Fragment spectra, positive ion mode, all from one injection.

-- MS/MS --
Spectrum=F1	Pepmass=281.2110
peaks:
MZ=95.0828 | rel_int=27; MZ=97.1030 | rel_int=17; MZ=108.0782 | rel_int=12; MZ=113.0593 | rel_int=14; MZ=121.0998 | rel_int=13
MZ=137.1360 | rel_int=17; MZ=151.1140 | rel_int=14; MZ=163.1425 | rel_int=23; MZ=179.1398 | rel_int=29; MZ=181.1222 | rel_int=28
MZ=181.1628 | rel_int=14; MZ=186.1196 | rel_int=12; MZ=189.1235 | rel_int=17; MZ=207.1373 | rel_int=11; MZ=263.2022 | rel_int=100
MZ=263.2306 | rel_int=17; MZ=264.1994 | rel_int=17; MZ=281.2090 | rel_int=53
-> Tentatively the lipid FA 17:3;O (C17H28O3, [M+H]+). Retention 342 s.

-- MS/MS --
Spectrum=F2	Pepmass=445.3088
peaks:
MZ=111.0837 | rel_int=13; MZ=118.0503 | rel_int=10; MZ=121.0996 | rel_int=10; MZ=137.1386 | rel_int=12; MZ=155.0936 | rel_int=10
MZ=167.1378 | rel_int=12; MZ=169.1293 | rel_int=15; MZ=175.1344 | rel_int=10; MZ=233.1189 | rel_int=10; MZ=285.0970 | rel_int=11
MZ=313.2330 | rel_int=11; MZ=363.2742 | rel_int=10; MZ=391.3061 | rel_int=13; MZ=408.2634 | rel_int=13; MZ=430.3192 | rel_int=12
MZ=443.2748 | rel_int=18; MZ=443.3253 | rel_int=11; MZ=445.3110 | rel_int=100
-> Best ion formula, uncertain: C22H46NaO7+. This ion alone may not settle the call. Retention 345 s.

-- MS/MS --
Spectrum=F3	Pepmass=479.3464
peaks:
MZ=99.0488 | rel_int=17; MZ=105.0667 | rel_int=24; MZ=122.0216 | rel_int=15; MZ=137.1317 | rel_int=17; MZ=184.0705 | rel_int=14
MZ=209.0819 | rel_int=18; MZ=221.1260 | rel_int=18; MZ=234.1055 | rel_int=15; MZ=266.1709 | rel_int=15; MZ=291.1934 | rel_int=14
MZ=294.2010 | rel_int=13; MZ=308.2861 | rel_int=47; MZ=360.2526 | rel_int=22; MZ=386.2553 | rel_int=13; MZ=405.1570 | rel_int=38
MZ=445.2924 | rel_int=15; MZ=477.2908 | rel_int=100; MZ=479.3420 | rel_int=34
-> Best ion formula, uncertain: C24H51N2O5S+. This scan alone may not settle the call. Retention 347 s.

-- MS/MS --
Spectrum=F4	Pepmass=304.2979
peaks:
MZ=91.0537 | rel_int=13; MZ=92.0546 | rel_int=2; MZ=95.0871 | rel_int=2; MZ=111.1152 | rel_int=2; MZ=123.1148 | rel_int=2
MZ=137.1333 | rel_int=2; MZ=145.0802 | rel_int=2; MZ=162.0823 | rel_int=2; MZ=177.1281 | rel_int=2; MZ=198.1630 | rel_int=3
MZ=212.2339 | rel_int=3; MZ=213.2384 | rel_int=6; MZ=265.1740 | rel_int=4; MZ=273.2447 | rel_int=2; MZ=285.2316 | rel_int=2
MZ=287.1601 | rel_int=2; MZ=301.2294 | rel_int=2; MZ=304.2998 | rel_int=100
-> Best ion formula, uncertain: C21H38N+. Retention 352 s.

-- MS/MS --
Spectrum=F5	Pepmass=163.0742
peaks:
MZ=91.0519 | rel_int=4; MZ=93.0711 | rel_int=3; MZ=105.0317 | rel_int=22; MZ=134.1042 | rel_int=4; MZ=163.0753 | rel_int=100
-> Ion formula C10H11O2+; adduct and structure open. This scan alone may not settle the call. Retention 360 s.

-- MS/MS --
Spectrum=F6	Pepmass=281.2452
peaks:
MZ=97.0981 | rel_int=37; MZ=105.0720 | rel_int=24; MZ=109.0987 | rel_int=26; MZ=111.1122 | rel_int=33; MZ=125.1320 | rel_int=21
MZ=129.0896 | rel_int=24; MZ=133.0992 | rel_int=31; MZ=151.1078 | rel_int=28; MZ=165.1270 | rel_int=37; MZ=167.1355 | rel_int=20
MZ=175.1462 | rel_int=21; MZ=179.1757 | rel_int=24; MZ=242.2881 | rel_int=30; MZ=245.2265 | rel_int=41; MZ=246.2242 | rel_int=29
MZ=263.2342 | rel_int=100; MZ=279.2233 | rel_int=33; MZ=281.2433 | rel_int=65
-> Neutral losses: H2O to 263.2342. Low-mass fragments fit 125.1320 C9H17+. Retention 366 s.

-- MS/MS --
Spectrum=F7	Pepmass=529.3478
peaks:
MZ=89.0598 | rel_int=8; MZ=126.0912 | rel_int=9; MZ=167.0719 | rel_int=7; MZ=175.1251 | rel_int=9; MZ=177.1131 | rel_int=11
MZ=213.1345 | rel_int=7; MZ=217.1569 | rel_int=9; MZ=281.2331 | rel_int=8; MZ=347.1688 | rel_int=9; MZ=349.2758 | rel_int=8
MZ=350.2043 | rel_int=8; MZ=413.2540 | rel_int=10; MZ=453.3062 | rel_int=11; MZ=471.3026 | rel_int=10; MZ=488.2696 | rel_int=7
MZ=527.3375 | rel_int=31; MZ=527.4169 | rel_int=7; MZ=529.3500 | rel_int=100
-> Best ion formula, uncertain: C30H50NaO6+. This scan alone may not settle the call. Retention 386 s.

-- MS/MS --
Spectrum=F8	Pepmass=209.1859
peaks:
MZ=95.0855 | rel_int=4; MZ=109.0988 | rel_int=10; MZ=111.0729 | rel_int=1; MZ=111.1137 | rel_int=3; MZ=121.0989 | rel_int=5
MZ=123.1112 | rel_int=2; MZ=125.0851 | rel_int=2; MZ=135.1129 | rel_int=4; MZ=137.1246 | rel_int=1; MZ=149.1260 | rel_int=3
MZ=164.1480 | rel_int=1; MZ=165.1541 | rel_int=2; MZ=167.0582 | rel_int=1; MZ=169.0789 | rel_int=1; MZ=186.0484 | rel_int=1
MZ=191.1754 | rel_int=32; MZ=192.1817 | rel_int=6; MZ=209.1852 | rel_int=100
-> Ranked ion formulas (unconfirmed): C12H26NaO+ (43% of fragment height). Neutral losses: H2O to 191.1754. Retention 395 s.

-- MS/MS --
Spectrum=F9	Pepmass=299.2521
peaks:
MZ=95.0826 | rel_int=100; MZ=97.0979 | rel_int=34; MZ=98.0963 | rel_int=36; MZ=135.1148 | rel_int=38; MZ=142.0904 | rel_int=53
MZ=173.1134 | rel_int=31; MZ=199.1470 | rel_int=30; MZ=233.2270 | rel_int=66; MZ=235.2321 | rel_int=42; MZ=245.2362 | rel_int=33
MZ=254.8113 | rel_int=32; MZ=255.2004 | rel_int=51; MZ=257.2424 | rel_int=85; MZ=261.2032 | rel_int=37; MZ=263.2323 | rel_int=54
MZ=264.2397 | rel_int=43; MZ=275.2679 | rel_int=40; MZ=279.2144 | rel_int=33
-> Neutral losses: 2 H2O to 263.2323, C2H2O to 257.2424. Low-mass fragments fit 98.0963 C6H12N+. Retention 396 s.

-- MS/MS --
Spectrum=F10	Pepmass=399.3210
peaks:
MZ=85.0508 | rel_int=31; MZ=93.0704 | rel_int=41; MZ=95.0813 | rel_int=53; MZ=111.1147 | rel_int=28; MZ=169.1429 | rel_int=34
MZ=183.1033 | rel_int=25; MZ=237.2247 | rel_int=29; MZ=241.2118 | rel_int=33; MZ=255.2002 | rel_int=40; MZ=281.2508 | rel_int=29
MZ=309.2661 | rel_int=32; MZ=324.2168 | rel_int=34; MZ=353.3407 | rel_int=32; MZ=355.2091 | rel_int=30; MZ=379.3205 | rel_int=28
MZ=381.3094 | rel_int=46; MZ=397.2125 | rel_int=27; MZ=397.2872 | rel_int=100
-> Neutral losses: H2O to 381.3094. Low-mass fragments fit 93.0704 C7H9+. Retention 400 s.

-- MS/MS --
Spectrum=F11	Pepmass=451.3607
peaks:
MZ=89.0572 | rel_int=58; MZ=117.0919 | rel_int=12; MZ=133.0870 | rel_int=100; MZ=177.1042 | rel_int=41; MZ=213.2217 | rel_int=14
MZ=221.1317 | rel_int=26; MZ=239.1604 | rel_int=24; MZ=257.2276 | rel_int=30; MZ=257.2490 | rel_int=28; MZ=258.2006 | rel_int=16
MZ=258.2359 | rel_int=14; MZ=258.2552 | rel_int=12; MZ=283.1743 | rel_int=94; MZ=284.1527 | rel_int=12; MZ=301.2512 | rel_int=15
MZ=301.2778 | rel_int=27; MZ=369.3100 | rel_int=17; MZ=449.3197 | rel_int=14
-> Likely formula C24H50O7 ([M+H]+, ion C24H51O7+). Retention 403 s.

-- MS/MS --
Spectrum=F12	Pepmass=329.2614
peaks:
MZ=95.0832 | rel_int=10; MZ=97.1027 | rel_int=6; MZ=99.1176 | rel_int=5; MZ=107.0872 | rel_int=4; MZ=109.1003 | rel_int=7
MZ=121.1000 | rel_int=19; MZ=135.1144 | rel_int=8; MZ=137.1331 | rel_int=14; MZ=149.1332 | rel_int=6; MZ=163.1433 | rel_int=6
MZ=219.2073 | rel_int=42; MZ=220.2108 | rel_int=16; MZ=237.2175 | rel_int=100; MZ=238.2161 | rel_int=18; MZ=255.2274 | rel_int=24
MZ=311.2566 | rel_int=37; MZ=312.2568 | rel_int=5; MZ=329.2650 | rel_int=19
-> Low-mass fragments fit 149.1332 C11H17+, 137.1331 C10H17+, 99.1176 C7H15+. Retention 405 s.

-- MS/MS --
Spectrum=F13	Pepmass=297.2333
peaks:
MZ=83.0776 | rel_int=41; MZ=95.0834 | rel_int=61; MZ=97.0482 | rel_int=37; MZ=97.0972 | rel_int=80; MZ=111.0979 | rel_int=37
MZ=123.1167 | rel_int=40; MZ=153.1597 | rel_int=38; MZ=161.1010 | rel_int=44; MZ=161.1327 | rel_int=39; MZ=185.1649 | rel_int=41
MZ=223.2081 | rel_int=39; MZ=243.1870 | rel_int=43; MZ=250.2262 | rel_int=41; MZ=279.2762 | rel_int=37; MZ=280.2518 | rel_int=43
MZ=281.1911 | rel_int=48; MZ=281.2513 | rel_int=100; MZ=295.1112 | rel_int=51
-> Low-mass fragments fit 161.1327 C12H17+, 123.1167 C9H15+. Retention 405 s.

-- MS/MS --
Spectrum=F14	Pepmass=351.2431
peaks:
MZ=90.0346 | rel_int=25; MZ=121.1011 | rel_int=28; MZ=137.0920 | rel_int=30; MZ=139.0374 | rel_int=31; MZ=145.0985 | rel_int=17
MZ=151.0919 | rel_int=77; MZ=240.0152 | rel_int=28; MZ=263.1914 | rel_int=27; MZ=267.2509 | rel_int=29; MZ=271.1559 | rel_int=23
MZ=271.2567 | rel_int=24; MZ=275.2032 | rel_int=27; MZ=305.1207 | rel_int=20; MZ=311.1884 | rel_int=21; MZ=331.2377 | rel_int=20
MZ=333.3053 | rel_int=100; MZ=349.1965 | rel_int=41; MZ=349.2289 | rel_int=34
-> Neutral losses: HF to 331.2377. Low-mass fragments fit 121.1011 C9H13+, 90.0346 C6H4N+. Retention 405 s.

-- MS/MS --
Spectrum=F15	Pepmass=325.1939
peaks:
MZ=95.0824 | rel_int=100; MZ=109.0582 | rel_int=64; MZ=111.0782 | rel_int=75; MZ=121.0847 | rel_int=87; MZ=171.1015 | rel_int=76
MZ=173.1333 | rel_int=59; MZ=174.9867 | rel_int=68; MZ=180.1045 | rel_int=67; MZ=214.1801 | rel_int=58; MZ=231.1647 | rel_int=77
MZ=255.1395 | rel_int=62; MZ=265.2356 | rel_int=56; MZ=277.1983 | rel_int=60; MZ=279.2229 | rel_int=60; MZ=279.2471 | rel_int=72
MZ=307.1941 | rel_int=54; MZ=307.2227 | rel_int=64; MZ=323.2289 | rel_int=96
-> Low-mass fragments fit 173.1333 C13H17+, 121.0847 C5H13O3+. Retention 408 s.

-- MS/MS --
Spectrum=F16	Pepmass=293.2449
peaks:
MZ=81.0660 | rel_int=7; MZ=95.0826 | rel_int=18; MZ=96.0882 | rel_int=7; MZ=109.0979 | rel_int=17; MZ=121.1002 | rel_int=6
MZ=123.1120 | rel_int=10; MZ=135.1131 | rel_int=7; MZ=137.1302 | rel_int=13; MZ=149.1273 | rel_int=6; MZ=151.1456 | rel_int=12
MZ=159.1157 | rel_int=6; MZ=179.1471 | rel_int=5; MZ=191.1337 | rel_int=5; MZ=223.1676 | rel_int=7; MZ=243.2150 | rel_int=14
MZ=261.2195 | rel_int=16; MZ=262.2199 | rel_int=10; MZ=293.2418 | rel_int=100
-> Neutral losses: CH4O to 261.2195. Retention 410 s.

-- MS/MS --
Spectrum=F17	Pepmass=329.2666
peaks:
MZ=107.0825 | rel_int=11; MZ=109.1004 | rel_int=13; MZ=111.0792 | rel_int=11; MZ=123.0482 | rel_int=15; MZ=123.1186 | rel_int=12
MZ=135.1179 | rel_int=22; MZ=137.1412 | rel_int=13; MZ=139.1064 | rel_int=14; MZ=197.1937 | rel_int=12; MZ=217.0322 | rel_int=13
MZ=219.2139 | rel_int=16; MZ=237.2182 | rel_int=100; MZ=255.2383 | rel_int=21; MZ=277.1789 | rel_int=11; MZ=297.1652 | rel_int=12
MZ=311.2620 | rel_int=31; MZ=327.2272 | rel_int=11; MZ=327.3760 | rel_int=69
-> Best ion formula, uncertain: C19H37O4+. Some main peaks are unassigned, so the spectrum may be mixed. Retention 411 s.

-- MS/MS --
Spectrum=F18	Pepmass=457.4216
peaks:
MZ=95.0840 | rel_int=13; MZ=99.1184 | rel_int=5; MZ=109.0987 | rel_int=10; MZ=111.1140 | rel_int=7; MZ=123.1144 | rel_int=11
MZ=143.1047 | rel_int=5; MZ=193.1923 | rel_int=5; MZ=197.1400 | rel_int=4; MZ=211.2038 | rel_int=100 | label=C14H27O+; MZ=212.2063 | rel_int=14
MZ=229.2135 | rel_int=64; MZ=230.2184 | rel_int=9; MZ=247.2243 | rel_int=21 | label=C14H31O3+; MZ=439.3111 | rel_int=4; MZ=439.3532 | rel_int=4
MZ=441.3657 | rel_int=5; MZ=455.3148 | rel_int=17; MZ=455.3902 | rel_int=4
-> Best ion formula, uncertain: C28H57O4+. This scan alone may not settle the call. Estimated probability 0.82. Retention 422 s.

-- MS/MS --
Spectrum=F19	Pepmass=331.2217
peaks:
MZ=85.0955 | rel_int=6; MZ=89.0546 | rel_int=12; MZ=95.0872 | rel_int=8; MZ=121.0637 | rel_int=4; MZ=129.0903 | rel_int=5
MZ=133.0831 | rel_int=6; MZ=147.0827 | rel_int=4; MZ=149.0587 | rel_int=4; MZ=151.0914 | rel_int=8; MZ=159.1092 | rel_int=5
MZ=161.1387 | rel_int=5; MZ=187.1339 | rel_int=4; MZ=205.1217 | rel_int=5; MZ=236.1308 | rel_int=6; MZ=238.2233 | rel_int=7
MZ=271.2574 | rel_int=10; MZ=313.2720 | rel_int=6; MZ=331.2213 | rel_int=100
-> Best ion formula, uncertain: C19H32NaO3+. This ion alone may not settle the call. Retention 425 s.

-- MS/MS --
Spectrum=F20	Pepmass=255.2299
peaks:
MZ=93.0663 | rel_int=8; MZ=95.0821 | rel_int=10; MZ=97.0655 | rel_int=13 | label=C6H9O+; MZ=97.1051 | rel_int=10; MZ=111.1167 | rel_int=10 | label=C8H15+
MZ=115.0821 | rel_int=8; MZ=121.1015 | rel_int=9 | label=C9H13+; MZ=123.1201 | rel_int=8; MZ=139.1119 | rel_int=12 | label=C9H15O+; MZ=149.1332 | rel_int=18
MZ=153.1272 | rel_int=11 | label=C10H17O+; MZ=157.1227 | rel_int=13 | label=C9H17O2+; MZ=181.1651 | rel_int=10; MZ=185.1486 | rel_int=9; MZ=199.1707 | rel_int=8
MZ=219.2111 | rel_int=38 | label=C16H27+; MZ=237.2213 | rel_int=100 | label=C16H29O+; MZ=238.2252 | rel_int=24
-> Ion formula C16H31O2+; adduct and structure open. This scan alone may not settle the call. Estimated probability 0.97. Retention 429 s.

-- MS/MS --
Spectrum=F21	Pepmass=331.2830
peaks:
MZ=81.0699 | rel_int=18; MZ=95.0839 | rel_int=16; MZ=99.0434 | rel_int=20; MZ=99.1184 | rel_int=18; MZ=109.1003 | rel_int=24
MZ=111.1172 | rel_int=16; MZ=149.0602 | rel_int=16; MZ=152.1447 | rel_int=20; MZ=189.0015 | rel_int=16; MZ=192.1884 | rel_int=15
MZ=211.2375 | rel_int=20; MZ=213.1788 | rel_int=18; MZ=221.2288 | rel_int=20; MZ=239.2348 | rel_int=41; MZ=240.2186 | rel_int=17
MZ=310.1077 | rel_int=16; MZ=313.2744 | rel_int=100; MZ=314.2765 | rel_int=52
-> Likely formula C19H38O4 ([M+H]+, ion C19H39O4+). Retention 429 s.

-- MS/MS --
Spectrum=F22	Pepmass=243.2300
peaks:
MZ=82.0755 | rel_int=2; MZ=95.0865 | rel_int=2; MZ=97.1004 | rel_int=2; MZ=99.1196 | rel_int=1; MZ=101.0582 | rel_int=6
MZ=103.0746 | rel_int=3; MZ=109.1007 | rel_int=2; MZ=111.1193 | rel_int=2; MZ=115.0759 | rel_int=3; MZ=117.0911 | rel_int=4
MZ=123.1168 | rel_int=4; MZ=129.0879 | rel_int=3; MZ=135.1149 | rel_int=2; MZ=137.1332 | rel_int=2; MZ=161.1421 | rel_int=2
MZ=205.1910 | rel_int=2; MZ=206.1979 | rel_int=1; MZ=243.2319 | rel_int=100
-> Low-mass fragments fit 97.1004 C7H13+. Retention 436 s.

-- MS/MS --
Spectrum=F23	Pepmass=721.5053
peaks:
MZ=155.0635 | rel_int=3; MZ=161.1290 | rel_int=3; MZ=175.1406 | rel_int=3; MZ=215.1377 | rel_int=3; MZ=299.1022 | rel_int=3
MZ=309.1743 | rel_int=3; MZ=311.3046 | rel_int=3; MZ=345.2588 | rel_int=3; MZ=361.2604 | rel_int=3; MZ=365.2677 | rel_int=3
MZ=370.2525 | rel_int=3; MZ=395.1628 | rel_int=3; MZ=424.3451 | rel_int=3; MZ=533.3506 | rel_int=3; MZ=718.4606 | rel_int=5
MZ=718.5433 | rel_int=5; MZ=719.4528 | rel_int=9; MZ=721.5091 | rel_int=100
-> Best ion formula, uncertain: C36H74NaO12+. This ion alone may not settle the call. Retention 440 s.

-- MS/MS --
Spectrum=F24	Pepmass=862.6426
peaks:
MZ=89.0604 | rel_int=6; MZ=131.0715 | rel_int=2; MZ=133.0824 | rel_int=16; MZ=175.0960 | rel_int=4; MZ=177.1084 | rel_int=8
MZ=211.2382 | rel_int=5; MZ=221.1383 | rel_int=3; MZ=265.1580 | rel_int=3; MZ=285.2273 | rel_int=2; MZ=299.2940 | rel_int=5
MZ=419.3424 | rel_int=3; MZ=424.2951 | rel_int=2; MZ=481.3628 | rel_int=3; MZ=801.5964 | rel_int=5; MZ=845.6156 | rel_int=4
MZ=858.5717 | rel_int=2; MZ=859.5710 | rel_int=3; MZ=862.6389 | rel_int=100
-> Neutral losses: NH3 to 845.6156. Low-mass fragments fit 89.0604 C4H9O2+. Commonly read as 89.0604 (polyethylene glycol unit), though other structures fit. Retention 452 s.

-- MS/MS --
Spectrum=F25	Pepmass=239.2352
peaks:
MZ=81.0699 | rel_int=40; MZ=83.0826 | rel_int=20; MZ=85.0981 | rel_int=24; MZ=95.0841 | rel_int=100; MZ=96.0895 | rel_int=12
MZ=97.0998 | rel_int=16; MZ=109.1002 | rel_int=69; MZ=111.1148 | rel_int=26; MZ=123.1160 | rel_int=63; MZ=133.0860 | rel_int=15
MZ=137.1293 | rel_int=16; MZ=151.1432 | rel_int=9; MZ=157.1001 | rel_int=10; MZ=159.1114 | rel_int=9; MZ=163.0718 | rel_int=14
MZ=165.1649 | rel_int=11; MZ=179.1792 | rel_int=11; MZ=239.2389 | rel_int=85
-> Ranked ion formulas (unconfirmed): C16H31O+ (51% of fragment height). Under C16H31O+: main product ions: 179.1792 C13H23+, 165.1649 C12H21+, 123.1160 C9H15+, 109.1002 C8H13+, 97.0998 C7H13+, 95.0841 C7H11+, 81.0699 C6H9+. Retention 460 s.

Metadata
Species: Homo sapiens
Acquired on: maXis
Preparation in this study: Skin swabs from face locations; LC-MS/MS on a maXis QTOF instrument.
Material: facial skin swab
Treatment: Colgate facial cleanser
Time: day 1, 0 hours after first use
Data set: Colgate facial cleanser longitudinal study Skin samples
Tags: Facial cleanser, skin, temporal
